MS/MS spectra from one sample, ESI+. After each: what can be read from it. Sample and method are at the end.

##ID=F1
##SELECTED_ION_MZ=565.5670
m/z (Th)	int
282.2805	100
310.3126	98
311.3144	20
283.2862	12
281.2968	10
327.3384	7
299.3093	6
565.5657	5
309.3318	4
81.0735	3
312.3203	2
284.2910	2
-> Likely N-[2-(hexadecanoylamino)ethyl]octadecanamide, CCCCCCCCCCCCCCCCCC(=O)NCCNC(=O)CCCCCCCCCCCCCCC or a close isomer (C36H72N2O2, [M+H]+). Likely class: Fatty Acyls. Observed at 5.9 min.
Ranked candidates for C36H72N2O2 [M+H]+: N-[2-(hexadecanoylamino)ethyl]octadecanamide, CCCCCCCCCCCCCCCCCC(=O)NCCNC(=O)CCCCCCCCCCCCCCC, p=73%; other, p=27%
Peaks: 281.2968 C18H37N2+; 282.2805 C18H36NO+; 299.3093 C18H39N2O+; 310.3126 C20H40NO+; 327.3384 C20H43N2O+; 565.5657 C36H73N2O2+ precursor

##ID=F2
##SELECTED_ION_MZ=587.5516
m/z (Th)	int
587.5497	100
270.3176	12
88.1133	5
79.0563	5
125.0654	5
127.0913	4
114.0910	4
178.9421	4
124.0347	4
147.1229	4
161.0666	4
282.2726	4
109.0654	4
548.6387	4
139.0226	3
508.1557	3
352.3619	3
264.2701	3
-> The ion is C36H72N2NaO2+. Another ion of the same compound would help confirm this. Observed at 5.9 min.

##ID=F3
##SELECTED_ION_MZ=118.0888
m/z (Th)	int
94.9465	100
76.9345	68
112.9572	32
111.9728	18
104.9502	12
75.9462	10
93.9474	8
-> Ion formula probably C5H12NO2+. Some main peaks are unassigned, so the spectrum may be mixed. Observed at 6.2 min.

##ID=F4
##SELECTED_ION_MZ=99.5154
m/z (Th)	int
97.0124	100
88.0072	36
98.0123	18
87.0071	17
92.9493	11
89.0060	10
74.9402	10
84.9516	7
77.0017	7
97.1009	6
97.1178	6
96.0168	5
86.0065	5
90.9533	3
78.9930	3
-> No annotation. Observed at 6.3 min.

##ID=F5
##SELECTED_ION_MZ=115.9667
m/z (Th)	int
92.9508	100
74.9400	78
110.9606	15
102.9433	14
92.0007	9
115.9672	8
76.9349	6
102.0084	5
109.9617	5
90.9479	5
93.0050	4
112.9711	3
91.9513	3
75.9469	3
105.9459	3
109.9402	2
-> Reads as inorganic or metal-containing ion. Observed at 6.3 min.

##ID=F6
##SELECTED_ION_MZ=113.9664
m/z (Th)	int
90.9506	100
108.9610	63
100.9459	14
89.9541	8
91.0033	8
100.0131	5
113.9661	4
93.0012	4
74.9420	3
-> Likely iron adduct ion: FeC2H4NO+. Observed at 6.3 min.

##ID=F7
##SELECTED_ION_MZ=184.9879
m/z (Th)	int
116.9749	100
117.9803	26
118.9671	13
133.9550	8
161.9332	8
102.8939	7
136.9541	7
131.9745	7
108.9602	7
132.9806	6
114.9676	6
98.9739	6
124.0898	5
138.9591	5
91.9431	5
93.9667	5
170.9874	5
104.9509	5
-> Reads as inorganic or metal-containing ion. This scan alone may not settle the call. Observed at 6.3 min.

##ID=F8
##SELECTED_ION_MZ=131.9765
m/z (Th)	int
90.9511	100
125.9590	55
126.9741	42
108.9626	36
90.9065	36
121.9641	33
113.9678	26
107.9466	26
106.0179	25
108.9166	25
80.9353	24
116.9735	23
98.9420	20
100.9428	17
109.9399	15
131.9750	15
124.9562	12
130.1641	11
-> Reads as inorganic or metal-containing ion. This scan alone may not settle the call. Observed at 6.4 min.

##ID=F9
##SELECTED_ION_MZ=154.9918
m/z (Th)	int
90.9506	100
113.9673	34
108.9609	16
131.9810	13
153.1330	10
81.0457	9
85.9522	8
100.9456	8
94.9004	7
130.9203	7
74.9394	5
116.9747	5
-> Reads as inorganic or metal-containing ion. Observed at 6.5 min.

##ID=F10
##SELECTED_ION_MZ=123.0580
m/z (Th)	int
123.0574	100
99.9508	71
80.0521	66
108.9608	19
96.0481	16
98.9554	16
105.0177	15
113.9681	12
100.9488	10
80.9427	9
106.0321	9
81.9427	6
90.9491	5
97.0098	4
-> Neutral losses: NH3 to 106.0321, HCN to 96.0481, HNCO to 80.0521. Observed at 6.7 min.

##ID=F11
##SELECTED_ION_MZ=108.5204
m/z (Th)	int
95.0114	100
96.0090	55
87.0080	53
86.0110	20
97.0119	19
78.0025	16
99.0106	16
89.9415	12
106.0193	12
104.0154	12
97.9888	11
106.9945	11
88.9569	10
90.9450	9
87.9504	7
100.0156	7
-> No annotation. Observed at 6.7 min.

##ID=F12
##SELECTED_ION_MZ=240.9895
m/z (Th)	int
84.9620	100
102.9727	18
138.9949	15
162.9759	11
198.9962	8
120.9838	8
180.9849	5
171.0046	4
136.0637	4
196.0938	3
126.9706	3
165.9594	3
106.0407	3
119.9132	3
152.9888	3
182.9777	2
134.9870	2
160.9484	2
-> Reads as inorganic or metal-containing ion. Observed at 6.8 min.

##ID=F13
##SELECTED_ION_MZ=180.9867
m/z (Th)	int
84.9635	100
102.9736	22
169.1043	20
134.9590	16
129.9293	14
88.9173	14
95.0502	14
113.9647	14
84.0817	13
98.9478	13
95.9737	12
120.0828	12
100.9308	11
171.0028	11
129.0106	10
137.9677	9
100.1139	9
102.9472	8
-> Unknown. Observed at 6.8 min.

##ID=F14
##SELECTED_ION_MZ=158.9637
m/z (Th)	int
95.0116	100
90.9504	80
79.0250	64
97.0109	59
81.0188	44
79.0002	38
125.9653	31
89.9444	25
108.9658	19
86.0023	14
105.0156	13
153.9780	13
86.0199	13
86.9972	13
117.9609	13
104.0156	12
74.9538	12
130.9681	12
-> Neutral losses: CO to 130.9681. Observed at 6.8 min.

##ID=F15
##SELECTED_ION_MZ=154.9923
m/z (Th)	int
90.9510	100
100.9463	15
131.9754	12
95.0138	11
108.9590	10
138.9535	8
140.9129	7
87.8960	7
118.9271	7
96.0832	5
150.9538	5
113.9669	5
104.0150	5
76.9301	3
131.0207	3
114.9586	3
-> Reads as inorganic or metal-containing ion. Observed at 6.8 min.

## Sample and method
Instrument: maXis
Method: aqueous extract
Run type: pooled QC
Study: Molecular changes associated with cutaneous leishmaniasis
MassIVE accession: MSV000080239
